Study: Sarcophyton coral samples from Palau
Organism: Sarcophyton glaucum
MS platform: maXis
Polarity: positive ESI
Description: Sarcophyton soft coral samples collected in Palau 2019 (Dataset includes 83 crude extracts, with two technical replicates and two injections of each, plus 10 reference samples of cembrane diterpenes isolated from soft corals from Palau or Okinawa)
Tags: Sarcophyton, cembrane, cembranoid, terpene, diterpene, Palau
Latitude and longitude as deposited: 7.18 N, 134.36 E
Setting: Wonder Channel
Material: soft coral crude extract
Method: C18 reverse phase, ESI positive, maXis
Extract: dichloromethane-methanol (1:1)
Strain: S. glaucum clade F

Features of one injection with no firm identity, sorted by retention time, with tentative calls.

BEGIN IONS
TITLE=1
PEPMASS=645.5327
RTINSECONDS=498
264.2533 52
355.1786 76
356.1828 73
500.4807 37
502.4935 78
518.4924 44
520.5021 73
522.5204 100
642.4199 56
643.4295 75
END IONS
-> Formula: undetermined. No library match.

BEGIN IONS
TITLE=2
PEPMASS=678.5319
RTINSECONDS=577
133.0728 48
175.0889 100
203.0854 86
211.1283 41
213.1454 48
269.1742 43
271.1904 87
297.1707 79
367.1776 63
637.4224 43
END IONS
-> Formula: undetermined. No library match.

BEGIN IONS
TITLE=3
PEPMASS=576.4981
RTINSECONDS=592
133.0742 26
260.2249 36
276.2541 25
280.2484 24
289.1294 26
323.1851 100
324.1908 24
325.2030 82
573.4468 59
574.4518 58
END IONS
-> Formula: undetermined. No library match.

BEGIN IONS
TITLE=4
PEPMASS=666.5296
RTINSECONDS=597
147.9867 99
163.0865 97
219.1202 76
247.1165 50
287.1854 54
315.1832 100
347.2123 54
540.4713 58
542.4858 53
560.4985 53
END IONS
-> Tentative composition C39H72NO7+. This ion alone may not settle the call.
